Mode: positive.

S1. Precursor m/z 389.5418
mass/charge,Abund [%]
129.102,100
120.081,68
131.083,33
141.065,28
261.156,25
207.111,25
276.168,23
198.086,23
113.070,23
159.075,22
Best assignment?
Fragments with one fitting formula: 120.081 C8H10N+. RT 2.3 min.

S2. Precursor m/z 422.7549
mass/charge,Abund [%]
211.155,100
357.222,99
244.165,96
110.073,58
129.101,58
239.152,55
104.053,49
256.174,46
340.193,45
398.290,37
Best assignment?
Not annotated. RT 2.3 min.

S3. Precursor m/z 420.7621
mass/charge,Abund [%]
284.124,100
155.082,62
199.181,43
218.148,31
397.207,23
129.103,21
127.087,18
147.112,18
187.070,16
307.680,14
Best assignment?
Fragments with one fitting formula: 129.103 C6H13N2O+. RT 2.5 min.

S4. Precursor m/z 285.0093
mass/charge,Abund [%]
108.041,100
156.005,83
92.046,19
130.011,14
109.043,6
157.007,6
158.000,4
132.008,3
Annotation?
Formula candidates: C9H9N4O3S2+ (92% of fragment height). RT 2.7 min.

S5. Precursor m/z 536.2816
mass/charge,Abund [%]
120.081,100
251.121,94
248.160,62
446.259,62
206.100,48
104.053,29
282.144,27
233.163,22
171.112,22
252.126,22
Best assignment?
Fragments with one fitting formula: 120.081 C8H10N+. RT 2.8 min.

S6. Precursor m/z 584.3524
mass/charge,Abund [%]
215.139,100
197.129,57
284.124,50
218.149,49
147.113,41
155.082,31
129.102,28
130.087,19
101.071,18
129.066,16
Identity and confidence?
Fragments with one fitting formula: 130.087 C6H12NO2+, 101.071 C4H9N2O+. RT 2.8 min.

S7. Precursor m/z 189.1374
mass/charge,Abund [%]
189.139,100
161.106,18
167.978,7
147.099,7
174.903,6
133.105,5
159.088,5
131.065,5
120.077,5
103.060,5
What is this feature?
Mass differences fit C2H4 to 161.106. Best ion formula, uncertain: C12H17N2+. This scan alone may not settle the call. RT 2.9 min.

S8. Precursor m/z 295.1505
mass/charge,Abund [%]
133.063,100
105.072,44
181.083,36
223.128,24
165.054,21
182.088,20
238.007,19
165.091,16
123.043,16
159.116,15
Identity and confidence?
Best ion formula, uncertain: C16H23O5+. This scan alone may not settle the call. Much of the strong signal is not assigned to this ion. RT 3.0 min.

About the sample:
Organism or sample type: Homo sapiens
MS platform: maXis
Material: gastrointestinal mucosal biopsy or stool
Method: organic extract, maXis
Title: Human dataset
